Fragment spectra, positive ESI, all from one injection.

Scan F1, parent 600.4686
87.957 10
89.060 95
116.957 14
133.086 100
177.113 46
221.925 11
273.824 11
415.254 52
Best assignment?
[M+NH4]+ of C30H62O10; probably Polidocanol, CCCCCCCCCCCCOCCOCCOCCOCCOCCOCCOCCOCCOCCO or a near isomer. Class: Organooxygen compounds.
Candidates for C30H62O10 [M+NH4]+, with the chance of each: Polidocanol, CCCCCCCCCCCCOCCOCCOCCOCCOCCOCCOCCOCCOCCO (0.71); other (0.29)
Assigned peaks: m/z 415.254 C18H39O10+; m/z 177.113 C8H17O4+; m/z 133.086 C6H13O3+; m/z 89.060 C4H9O2+

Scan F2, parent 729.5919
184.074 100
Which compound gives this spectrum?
Lipid SM 36:2;O2 (C41H81N2O6P, [M+H]+); chains and positions are not fixed.
Assigned peaks: m/z 184.074 C5H15NO4P+

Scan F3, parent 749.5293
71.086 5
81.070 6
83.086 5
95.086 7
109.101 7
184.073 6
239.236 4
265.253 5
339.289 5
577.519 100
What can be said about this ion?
By mass alone: 109.101 C8H13+, 95.086 C7H11+, 83.086 C6H11+, 81.070 C6H9+, 71.086 C5H11+. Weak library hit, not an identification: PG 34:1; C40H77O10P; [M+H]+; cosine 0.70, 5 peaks.

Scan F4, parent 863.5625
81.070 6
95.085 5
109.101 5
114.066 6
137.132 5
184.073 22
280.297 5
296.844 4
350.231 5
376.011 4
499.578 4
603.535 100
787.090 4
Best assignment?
Likely the lipid PI 36:2 (C45H83O13P, [M+H]+).
Assigned peaks: m/z 603.535 C39H71O4+; m/z 184.073 C9H12O4+•; m/z 137.132 C10H17+; m/z 109.101 C8H13+; m/z 95.085 C7H11+; m/z 81.070 C6H9+

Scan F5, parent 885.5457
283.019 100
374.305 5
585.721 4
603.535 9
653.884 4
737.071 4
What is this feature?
Likely the lipid PI 36:2 (C45H83O13P, [M+Na]+).
Assigned peaks: m/z 283.019 C6H13NaO9P+

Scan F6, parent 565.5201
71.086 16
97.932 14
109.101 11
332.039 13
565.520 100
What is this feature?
The ion is C36H69O4+.
Candidates for C36H68O4 [M+H]+, with the chance of each: dioctyl (E)-icos-3-enedioate, CCCCCCCCOC(=O)CC=CCCCCCCCCCCCCCCCC(=O)OCCCCCCCC (0.09); [4-(tetradecanoyloxymethyl)cyclohexyl]methyl tetradecanoate, CCCCCCCCCCCCCC(=O)OCC1CCC(COC(=O)CCCCCCCCCCCCC)CC1 (0.05); other (0.86)
Assigned peaks: m/z 565.520 precursor; m/z 109.101 C8H13+; m/z 71.086 C5H11+

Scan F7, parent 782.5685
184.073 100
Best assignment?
Likely the lipid PC 36:4 (C44H80NO8P, [M+H]+).
Assigned peaks: m/z 184.073 C5H15NO4P+

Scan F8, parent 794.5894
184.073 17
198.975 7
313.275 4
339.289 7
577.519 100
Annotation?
Tentative composition C42H85NO10P+.
Assigned peaks: m/z 577.519 C37H69O4+; m/z 339.289 C21H39O3+; m/z 313.275 C19H37O3+; m/z 184.073 C5H15NO4P+

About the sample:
Source: Homo sapiens
Acquired on: Thermo Q Exactive Orbitrap
Study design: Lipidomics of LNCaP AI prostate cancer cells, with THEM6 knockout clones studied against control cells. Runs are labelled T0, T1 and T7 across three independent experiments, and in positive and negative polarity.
Extract: butanol-methanol (1:1)
Strain: LNCaP AI
Method: positive polarity, reversed-phase C18
Material: LNCaP AI cells
This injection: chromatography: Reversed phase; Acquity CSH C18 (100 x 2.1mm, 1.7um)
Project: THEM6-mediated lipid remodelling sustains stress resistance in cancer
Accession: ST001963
